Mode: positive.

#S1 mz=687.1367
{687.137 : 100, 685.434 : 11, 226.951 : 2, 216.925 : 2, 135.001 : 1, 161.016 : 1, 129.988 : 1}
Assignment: Reads as inorganic or metal-containing ion. A better scan would help confirm this. (p = 0.76). Retention time: 697 s.

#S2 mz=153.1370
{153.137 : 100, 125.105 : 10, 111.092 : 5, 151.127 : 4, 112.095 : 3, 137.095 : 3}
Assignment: Ion formula C9H17N2+; adduct and structure open. Likely class: Azepanes. A better scan would help confirm this. (p = 0.94). Retention time: 725 s.
Peak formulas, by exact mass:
153.137: C9H17N2+ precursor
125.105: C7H13N2+ (loss of C2H4)
111.092: C6H11N2+ (loss of C3H6)

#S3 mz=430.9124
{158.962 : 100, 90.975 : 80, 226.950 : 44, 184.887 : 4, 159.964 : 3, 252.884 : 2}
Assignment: Reads as inorganic or metal-containing ion. (p = 0.80). Retention time: 728 s.

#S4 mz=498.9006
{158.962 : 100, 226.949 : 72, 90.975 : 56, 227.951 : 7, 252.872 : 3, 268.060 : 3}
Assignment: Probably not a sample metabolite as such: salt cluster ion, C7H3O10F6Na6+. (p = 0.96). Retention time: 729 s.

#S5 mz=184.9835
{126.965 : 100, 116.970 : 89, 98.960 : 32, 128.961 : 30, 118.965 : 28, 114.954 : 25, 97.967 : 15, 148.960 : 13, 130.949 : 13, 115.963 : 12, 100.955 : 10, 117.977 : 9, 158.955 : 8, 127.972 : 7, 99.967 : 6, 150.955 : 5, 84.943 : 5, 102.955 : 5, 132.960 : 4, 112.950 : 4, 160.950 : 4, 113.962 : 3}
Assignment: Reads as inorganic or metal-containing ion. (p = 0.80). Retention time: 732 s.

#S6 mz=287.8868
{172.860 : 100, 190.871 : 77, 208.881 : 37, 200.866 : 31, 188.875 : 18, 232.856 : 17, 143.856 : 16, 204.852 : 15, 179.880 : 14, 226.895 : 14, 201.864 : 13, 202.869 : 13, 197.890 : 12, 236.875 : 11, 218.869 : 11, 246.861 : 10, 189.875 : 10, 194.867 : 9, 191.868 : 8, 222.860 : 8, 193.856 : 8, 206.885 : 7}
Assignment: Reads as inorganic or metal-containing ion. (p = 0.80). Retention time: 738 s.

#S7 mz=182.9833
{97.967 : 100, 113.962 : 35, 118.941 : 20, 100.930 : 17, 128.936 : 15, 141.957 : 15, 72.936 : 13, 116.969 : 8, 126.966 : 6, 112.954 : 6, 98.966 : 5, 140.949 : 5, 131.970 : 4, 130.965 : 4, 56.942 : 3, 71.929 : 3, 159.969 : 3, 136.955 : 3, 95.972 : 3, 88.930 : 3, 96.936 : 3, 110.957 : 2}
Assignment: Reads as inorganic or metal-containing ion. (p = 0.80). Retention time: 743 s.

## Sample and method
Sample origin: Homo sapiens
Instrument: maXis
Sample: material: vaginal swab; clinical group: pregnant; method: C18 RP-UHPLC, positive, Bruker maXis Impact; treatment: after probiotic supplement
Study: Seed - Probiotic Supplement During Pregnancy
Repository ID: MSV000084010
